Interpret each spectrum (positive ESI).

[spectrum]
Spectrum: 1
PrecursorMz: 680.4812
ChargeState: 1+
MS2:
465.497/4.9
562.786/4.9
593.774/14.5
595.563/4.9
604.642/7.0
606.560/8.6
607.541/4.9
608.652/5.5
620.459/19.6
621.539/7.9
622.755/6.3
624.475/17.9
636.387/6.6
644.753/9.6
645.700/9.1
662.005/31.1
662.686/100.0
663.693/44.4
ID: Best ion formula, uncertain: C42H67NO4P+. Another ion of the same compound would help confirm this. It comes off at 80.1 min.

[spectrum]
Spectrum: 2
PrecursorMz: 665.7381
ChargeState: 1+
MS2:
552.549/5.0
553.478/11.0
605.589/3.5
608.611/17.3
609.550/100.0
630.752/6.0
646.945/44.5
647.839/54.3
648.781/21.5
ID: Likely inorganic or metal-containing ion. A better scan would help confirm this. It comes off at 81.6 min.

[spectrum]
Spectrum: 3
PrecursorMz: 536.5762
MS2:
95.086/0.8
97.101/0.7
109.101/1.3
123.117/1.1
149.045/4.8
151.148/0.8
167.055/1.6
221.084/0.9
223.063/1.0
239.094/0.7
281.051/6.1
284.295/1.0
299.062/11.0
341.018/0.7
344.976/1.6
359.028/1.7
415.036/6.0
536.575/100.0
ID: Fragments with one fitting formula: 151.148 C11H19+, 123.117 C9H15+, 109.101 C8H13+, 97.101 C7H13+, 95.086 C7H11+. No confident formula. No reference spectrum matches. It comes off at 64.5 min.

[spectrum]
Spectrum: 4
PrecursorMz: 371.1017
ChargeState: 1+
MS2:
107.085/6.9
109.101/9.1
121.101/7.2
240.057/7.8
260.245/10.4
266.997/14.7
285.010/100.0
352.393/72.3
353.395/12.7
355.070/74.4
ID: Fragments with one fitting formula: 121.101 C9H13+, 109.101 C8H13+, 107.085 C8H11+. No confident formula. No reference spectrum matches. It comes off at 76.9 min.

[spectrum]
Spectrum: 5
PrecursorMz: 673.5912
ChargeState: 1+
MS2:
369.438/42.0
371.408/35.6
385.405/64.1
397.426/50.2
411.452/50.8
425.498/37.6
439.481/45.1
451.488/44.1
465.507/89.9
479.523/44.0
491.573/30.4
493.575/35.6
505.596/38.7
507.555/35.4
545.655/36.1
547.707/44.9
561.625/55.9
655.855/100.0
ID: Best ion formula, uncertain: C47H77O2+. Another ion of the same compound would help confirm this. It comes off at 71.6 min.

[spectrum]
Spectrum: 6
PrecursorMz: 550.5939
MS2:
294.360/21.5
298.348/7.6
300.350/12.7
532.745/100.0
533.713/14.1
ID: Likely inorganic or metal-containing ion. It comes off at 67.6 min.

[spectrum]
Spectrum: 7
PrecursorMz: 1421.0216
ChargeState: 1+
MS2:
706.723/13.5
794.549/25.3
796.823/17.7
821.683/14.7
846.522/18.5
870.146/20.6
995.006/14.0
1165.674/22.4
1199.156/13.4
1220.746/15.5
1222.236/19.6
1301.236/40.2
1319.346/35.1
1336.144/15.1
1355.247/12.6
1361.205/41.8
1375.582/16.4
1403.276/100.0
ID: Best ion formula, uncertain: C77H148NO17P2+. Some main peaks are unassigned, so the spectrum may be mixed. It comes off at 66.5 min.

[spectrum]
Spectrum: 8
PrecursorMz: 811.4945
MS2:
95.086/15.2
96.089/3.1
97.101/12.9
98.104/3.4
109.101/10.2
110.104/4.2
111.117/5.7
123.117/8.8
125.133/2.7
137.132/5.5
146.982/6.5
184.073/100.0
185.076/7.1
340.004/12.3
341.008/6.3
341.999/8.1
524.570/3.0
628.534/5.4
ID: Fragments with one fitting formula: 137.132 C10H17+, 123.117 C9H15+, 111.117 C8H15+, 109.101 C8H13+, 97.101 C7H13+, 95.086 C7H11+. No confident formula. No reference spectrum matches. It comes off at 67.0 min.

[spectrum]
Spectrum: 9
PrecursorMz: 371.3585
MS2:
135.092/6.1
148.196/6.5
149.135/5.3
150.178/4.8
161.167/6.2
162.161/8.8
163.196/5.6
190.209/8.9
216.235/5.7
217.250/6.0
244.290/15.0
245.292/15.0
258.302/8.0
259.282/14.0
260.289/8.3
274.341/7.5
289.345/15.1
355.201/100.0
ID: Best ion formula, uncertain: C27H45+. The selected precursor is its M+2 isotope peak. It comes off at 73.7 min.

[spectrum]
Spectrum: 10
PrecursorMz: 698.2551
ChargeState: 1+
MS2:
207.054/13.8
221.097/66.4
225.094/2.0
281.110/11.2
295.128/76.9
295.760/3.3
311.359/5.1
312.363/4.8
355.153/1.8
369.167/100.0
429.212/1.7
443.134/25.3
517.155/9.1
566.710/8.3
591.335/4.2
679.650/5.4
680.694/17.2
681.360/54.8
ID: Likely siloxane background ion. A better scan would help confirm this. It comes off at 63.2 min.

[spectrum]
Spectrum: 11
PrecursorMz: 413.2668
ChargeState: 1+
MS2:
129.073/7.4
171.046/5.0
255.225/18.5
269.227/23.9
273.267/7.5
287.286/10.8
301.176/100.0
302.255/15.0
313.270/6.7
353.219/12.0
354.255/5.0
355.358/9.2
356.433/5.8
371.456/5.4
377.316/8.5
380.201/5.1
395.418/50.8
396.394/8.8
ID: Best ion formula, uncertain: C24H38NaO4+. It comes off at 79.5 min.
Peak assignments: m/z 269.227 C20H29+; m/z 301.176 C17H26NaO3+

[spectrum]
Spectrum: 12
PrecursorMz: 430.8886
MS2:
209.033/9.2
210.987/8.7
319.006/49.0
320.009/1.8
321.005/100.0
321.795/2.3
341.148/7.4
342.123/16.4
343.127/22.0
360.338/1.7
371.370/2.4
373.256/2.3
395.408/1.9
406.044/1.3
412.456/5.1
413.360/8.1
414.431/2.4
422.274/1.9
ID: Likely inorganic or metal-containing ion. A better scan would help confirm this. It comes off at 80.9 min.

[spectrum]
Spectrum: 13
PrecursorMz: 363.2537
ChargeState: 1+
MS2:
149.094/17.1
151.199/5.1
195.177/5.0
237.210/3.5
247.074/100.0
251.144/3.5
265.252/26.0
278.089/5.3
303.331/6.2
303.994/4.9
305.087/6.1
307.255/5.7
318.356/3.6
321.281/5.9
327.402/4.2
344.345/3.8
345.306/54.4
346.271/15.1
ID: Best ion formula, uncertain: C22H35O4+. Some main peaks are unassigned, so the spectrum may be mixed. It comes off at 81.2 min.

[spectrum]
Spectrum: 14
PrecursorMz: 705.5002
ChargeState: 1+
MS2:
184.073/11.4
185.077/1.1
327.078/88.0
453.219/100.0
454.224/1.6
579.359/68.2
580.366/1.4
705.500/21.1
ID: Best ion formula, uncertain: C45H70O4P+. It comes off at 64.5 min.
Peak assignments: m/z 327.078 C18H16O4P+; m/z 453.219 C27H34O4P+; m/z 579.359 C36H52O4P+; m/z 705.500 C45H70O4P+ precursor
Possible structures for C45H69O4P [M+H]+ (probability): tris(2-nonylphenyl) phosphate, CCCCCCCCCc1ccccc1OP(=O)(Oc1ccccc1CCCCCCCCC)Oc1ccccc1CCCCCCCCC (9%); tris[2-(7-methyloctyl)phenyl] phosphate, CC(C)CCCCCCc1ccccc1OP(=O)(Oc1ccccc1CCCCCCC(C)C)Oc1ccccc1CCCCCCC(C)C (7%); tris(4-nonylphenyl) phosphate, CCCCCCCCCc1ccc(OP(=O)(Oc2ccc(CCCCCCCCC)cc2)Oc2ccc(CCCCCCCCC)cc2)cc1 (7%); CCCCCCC(C)(C)c1ccc(OP(=O)(Oc2ccc(C(C)(C)CCCCCC)cc2)Oc2ccc(C(C)(C)CCCCCC)cc2)cc1 (in silico) (4%); other (73%)

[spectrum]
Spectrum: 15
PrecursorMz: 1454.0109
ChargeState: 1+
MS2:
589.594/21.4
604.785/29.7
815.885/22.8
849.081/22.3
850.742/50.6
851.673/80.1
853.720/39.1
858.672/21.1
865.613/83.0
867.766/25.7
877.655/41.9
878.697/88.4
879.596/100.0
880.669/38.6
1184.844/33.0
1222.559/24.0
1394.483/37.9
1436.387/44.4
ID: Best ion formula, uncertain: C81H147O17P2+. Another ion of the same compound would help confirm this. Some main peaks are unassigned, so the spectrum may be mixed. It comes off at 66.1 min.

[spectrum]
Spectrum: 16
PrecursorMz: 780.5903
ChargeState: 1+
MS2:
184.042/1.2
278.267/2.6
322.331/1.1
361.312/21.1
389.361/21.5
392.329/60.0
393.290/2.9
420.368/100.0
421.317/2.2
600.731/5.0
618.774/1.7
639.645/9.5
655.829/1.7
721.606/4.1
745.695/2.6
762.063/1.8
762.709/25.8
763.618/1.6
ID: Best ion formula, uncertain: C45H83NO7P+. A better scan would help confirm this. It comes off at 61.8 min.

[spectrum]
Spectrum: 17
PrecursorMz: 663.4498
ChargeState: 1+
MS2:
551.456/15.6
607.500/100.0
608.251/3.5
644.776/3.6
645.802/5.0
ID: Composition C42H64O4P+; not identified further. A better scan would help confirm this. Some main peaks are unassigned, so the spectrum may be mixed. It comes off at 68.8 min.

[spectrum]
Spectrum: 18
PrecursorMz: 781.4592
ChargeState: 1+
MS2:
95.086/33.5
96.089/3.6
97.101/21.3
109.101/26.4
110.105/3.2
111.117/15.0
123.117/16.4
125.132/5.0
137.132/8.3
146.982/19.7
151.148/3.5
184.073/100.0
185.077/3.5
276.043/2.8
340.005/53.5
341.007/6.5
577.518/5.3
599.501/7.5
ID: Fragments with one fitting formula: 137.132 C10H17+, 123.117 C9H15+, 111.117 C8H15+, 109.101 C8H13+, 97.101 C7H13+, 95.086 C7H11+. No confident formula. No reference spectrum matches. It comes off at 65.5 min.

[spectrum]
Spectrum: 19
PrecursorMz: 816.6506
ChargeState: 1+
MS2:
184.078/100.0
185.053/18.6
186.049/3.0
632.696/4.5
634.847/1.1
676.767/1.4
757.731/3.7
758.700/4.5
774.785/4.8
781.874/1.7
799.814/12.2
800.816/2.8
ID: Best ion formula, uncertain: C46H91NO8P+. A better scan would help confirm this. Some main peaks are unassigned, so the spectrum may be mixed. It comes off at 62.8 min.

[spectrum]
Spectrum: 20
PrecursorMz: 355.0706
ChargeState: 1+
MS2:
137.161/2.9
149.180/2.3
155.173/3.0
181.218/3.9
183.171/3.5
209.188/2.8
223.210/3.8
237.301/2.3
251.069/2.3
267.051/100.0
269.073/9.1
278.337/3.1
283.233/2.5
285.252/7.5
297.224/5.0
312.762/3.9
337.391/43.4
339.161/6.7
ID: Likely siloxane background ion. A better scan would help confirm this. It comes off at 77.7 min.

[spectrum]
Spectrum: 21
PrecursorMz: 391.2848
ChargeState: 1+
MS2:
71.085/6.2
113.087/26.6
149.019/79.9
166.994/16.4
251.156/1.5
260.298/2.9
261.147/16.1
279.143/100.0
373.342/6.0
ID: Best ion formula, uncertain: C24H39O4+. Some main peaks are unassigned, so the spectrum may be mixed. It comes off at 67.2 min.

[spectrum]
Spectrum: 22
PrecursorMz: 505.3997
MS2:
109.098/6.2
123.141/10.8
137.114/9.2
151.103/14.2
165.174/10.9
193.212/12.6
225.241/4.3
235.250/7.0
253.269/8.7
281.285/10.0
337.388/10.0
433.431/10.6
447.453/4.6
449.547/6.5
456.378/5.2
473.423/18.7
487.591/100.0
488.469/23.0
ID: Best ion formula, uncertain: C30H53N2O4+. A better scan would help confirm this. It comes off at 65.5 min.

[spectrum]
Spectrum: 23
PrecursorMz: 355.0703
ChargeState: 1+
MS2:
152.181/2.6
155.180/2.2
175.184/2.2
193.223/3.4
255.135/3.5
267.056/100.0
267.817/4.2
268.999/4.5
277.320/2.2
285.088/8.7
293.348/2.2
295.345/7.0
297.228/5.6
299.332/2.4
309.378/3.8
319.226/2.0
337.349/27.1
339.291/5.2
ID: Likely siloxane background ion. A better scan would help confirm this. It comes off at 76.6 min.

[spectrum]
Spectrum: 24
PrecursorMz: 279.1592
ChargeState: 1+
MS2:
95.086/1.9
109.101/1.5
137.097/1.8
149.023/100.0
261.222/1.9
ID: [M+H]+ of C16H22O4; a weak lead is Dibutyl phthalate, CCCCOC(=O)c1ccccc1C(=O)OCCCC or something close to it. It comes off at 75.6 min.
Peak assignments: m/z 149.023 C8H5O3+
Possible structures for C16H22O4 [M+H]+ (probability): Dibutyl phthalate, CCCCOC(=O)c1ccccc1C(=O)OCCCC (52%); Diisobutyl phthalate, CC(C)COC(=O)c1ccccc1C(=O)OCC(C)C (7%); MEHP, CCCCC(CC)COC(=O)c1ccccc1C(=O)O (5%); other (36%)

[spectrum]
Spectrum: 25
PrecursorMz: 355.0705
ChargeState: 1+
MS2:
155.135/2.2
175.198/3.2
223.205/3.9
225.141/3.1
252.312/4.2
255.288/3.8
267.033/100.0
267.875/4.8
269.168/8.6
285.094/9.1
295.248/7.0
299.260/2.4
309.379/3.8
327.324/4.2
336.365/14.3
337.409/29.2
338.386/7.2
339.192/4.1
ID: Likely siloxane background ion. A better scan would help confirm this. It comes off at 78.8 min.

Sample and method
Source: Homo sapiens
Acquired on: LTQ Orbitrap Velos
Material: primary lung fibroblasts
Treatment: mock infection (control)
Time: 12 h
Method: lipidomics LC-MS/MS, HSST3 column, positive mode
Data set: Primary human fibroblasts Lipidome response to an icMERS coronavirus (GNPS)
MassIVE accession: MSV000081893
